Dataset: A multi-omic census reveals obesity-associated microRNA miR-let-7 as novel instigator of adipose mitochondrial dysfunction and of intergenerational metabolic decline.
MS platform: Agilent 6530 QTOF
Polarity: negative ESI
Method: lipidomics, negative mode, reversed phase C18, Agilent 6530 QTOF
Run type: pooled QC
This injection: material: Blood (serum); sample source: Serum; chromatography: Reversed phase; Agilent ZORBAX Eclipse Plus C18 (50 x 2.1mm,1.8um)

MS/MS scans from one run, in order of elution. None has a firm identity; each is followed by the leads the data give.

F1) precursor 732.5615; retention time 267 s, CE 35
89.025 <100> <C3H5O3->
326.270 <91> <C19H36NO3->
59.015 <56> <C2H3O2->
119.035 <44> <C4H7O4->
101.025 <34> <C4H5O3->
71.014 <27> <C3H3O2->
327.273 <23>
113.024 <20> <C5H5O3->
570.509 <11> <C34H68NO5->
271.227 <11> <C16H31O3->
Annotation?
Likely formula C40H79NO10 ([M-H]-, ion C40H78NO10-). Estimated probability 0.89.

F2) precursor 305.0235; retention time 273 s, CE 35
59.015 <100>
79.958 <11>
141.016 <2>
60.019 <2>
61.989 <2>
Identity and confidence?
Likely salt cluster ion: C8H12O8Na3-. Estimated probability 0.97.

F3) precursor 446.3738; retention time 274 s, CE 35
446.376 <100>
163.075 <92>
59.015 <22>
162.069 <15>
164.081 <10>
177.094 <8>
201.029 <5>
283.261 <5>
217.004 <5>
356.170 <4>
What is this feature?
Candidate ion formulas, none certain: C27H48N3O2- (18% of fragment height).

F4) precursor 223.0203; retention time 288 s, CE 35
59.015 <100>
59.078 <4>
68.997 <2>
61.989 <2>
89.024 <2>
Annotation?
Candidate ion formulas, none certain: C7H12O4PS- (65% of fragment height).

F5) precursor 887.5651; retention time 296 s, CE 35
887.564 <100> <C47H84O13P- precursor>
303.233 <32> <C20H31O2->
814.537 <30> <C44H79O11P-•>
279.231 <28>
327.233 <23> <C22H31O2->
815.543 <17> <C44H80O11P- loss of C3H4O2>
283.260 <16>
241.011 <14> <C6H10O8P->
305.248 <13> <C20H33O2->
581.301 <11>
Annotation?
Likely formula C47H85O13P ([M-H]-, ion C47H84O13P-). Estimated probability 0.76.

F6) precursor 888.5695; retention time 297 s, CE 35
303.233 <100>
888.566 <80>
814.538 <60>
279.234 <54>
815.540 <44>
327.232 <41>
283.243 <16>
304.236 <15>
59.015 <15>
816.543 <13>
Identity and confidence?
[M-H]- of PI 38:3, C47H85O13P. The selected precursor is its M+1 isotope peak. Estimated probability 0.92.

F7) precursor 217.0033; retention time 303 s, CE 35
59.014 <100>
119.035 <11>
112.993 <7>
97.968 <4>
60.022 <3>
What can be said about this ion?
Candidate ion formulas, none certain: C4H11O6P2- (72% of fragment height); C5H5N4O4S- (70% of fragment height). The first would be C4H12O6P2 as [M-H]-. By mass alone: 59.014 C2H3O2-.

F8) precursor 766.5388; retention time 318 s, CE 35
279.232 <100> <C18H31O2->
303.234 <90> <C20H31O2->
255.232 <56>
281.250 <40> <C18H33O2->
304.236 <24>
280.239 <22>
168.044 <10> <C4H11NO4P->
480.310 <9> <C23H47NO7P->
141.015 <8>
256.242 <7>
Annotation?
Likely formula C43H78NO8P ([M-H]-, ion C43H77NO8P-). Estimated probability 0.97.

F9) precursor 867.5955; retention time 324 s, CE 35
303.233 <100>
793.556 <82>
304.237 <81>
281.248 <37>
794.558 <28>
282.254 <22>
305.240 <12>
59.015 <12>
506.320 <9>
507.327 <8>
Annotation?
Composition C48H85NO10P-; not identified further. The selected precursor is its M+1 isotope peak.

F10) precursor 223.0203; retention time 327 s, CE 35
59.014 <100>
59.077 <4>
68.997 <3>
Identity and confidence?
Candidate ion formulas, none certain: C5H7N2O8- (61% of fragment height); C7H12O4PS- (61% of fragment height).

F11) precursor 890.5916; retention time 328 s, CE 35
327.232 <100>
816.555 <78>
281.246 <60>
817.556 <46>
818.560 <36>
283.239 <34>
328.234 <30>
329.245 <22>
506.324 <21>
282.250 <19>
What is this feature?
Best ion formula, uncertain: C50H85NO10P-. This spectrum alone may not be enough to confirm it.

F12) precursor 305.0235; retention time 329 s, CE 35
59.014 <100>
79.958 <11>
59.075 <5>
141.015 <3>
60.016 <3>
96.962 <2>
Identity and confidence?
Likely salt cluster ion: C8H12O8Na3-. Estimated probability 0.97.

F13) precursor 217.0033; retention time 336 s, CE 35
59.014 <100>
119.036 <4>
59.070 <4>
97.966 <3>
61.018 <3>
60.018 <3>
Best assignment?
Candidate ion formulas, none certain: C5H5N4O4S- (53% of fragment height). By mass alone: 59.014 C2H3O2-.

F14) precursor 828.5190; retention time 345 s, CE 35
327.232 <100> <C22H31O2->
283.244 <36> <C21H31->
746.513 <35> <C43H73NO7P- loss of C4H2O2>
748.524 <24>
328.236 <22>
747.514 <19>
279.234 <19> <C18H31O2->
436.283 <19> <C21H43NO6P->
749.528 <10>
284.247 <8>
Best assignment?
Tentatively the lipid PE 42:9;O (C47H76NO9P, [M-H]-). Estimated probability 0.59.

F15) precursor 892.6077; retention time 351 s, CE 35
327.233 <100> <C22H31O2->
818.569 <69> <C47H81NO8P- loss of C3H6O2>
283.261 <56>
819.573 <43>
328.237 <29>
508.339 <16> <C25H51NO7P->
820.579 <13>
284.264 <13>
59.015 <10>
509.343 <6>
Best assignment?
Likely the lipid PC 40:6 (C48H84NO8P, [M+CH3COO]-). Estimated probability 0.86.

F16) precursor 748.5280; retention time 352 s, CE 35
303.232 <100> <C20H31O2->
329.248 <60> <C22H33O2->
327.232 <39> <C22H31O2->
304.236 <23>
283.243 <18> <C21H31->
330.251 <14>
438.298 <14> <C21H45NO6P->
748.530 <13> <C43H75NO7P- precursor>
462.296 <13>
328.235 <12>
What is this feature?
Likely formula C43H76NO7P ([M-H]-, ion C43H75NO7P-). Estimated probability 0.86.

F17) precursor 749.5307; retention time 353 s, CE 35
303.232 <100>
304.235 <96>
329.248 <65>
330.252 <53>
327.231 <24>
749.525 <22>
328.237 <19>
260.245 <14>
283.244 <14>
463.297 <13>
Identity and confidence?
Likely the lipid PE O-38:6 (C43H76NO7P, [M-H]-). The selected precursor is its M+1 isotope peak. Estimated probability 0.85.

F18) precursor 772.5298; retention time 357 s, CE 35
327.233 <100> <C22H31O2->
283.244 <54> <C21H31->
462.298 <23> <C23H45NO6P->
328.238 <23>
89.024 <17> <C3H5O3->
59.015 <15>
284.246 <13>
464.318 <11> <C30H42NO3->
433.380 <10> <C25H54O3P->
327.336 <7>
Best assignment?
Likely formula C45H76NO7P ([M-H]-, ion C45H75NO7P-). This spectrum alone may not be enough to confirm it. Estimated probability 0.70.

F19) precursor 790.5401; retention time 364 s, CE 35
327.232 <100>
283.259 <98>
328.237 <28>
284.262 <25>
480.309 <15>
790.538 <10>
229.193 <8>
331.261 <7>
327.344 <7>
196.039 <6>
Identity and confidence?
Best ion formula, uncertain: C45H77NO8P-. This spectrum alone may not be enough to confirm it.

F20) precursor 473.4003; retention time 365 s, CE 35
267.269 <100> <C18H35O->
473.401 <62> <C31H53O3- precursor>
89.024 <54> <C3H5O3->
59.018 <29>
268.279 <23>
269.276 <20>
89.057 <13>
270.287 <12>
393.376 <12>
119.039 <11>
Annotation?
Best ion formula, uncertain: C31H53O3-. Estimated probability 0.89.

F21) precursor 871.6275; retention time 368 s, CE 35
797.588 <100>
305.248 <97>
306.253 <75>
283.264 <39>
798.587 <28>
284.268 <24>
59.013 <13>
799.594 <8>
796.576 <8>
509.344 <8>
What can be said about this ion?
Composition C48H89NO10P-; not identified further. The selected precursor is its M+1 isotope peak.

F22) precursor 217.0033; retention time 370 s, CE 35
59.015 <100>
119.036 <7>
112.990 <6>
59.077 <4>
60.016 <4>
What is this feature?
Candidate ion formulas, none certain: C5H5N4O4S- (51% of fragment height); C4H11O6P2- (44% of fragment height). By mass alone: 119.036 C5H3N4-, 59.015 C2H3O2-.

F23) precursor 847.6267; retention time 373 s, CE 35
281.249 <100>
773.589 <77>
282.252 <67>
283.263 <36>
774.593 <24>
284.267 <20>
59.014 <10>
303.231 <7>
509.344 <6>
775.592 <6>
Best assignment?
Composition C46H89NO10P-; not identified further. The selected precursor is its M+1 isotope peak.

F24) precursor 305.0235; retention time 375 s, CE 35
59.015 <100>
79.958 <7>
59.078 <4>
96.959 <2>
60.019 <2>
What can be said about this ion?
Likely salt cluster ion: C8H12O8Na3-. Estimated probability 0.97.

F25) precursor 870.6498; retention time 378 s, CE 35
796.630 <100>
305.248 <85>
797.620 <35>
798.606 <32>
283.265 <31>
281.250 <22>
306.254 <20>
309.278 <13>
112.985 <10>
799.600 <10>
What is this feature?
No confident match or formula.

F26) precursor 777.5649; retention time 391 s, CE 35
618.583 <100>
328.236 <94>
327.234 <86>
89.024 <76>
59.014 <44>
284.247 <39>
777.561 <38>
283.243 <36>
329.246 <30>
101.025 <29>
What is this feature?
Tentatively the lipid PE O-40:6 (C45H80NO7P, [M-H]-). The selected precursor is its M+1 isotope peak. Estimated probability 0.58.

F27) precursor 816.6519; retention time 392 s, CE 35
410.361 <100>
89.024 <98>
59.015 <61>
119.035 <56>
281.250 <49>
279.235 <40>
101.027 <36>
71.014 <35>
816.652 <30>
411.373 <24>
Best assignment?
By mass alone: 89.024 C3H5O3-, 71.014 C3H3O2-. Possible markers: 89.024 (lactate).

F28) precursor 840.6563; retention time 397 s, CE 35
89.025 <100> <C3H5O3->
119.036 <65> <C4H7O4->
618.583 <64> <C40H76NO3->
436.379 <56> <C27H50NO3->
101.023 <45> <C4H5O3->
59.015 <38> <C2H3O2->
780.636 <37> <C46H86NO8- loss of C2H4O2>
619.584 <29>
781.639 <25>
71.014 <23> <C3H3O2->
What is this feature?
Likely formula C46H87NO8 ([M+CH3COO]-, ion C48H90NO10-). Estimated probability 0.82.

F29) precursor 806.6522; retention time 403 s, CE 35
89.024 <100> <C3H5O3->
644.598 <73> <C42H78NO3->
101.026 <51>
59.014 <48> <C2H3O2->
645.599 <47> <C46H77O->
119.033 <31>
113.023 <29>
71.014 <27> <C3H3O2->
646.599 <19> <C38H80NO6->
806.653 <12> <C48H88NO8- precursor>
Best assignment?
Likely formula C48H89NO8 ([M-H]-, ion C48H88NO8-). Estimated probability 0.76.

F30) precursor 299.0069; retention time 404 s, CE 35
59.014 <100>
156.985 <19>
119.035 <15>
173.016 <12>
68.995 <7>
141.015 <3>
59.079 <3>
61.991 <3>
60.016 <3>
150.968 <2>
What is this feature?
By mass alone: 119.035 C4H7O4-, 59.014 C2H3O2-.

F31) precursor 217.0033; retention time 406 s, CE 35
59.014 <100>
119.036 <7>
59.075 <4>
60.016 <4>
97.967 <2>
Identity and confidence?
Candidate ion formulas, none certain: C4H11O6P2- (55% of fragment height); C5H5N4O4S- (80% of fragment height). The first would be C4H12O6P2 as [M-H]-. By mass alone: 59.014 C2H3O2-.

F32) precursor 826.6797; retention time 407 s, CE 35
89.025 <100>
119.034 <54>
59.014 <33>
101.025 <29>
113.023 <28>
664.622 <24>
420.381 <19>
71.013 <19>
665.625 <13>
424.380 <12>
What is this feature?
By mass alone: 101.025 C4H5O3-, 89.025 C3H5O3-, 71.013 C3H3O2-, 59.014 C2H3O2-. Possible markers: 89.025 (lactate).

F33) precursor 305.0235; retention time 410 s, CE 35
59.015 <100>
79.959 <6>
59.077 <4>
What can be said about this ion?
Likely salt cluster ion: C8H12O8Na3-. Estimated probability 0.97.

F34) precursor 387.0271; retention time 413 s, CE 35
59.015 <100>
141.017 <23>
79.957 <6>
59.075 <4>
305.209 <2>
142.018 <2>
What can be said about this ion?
Likely salt cluster ion: C10H15O10Na4-. Estimated probability 0.80.
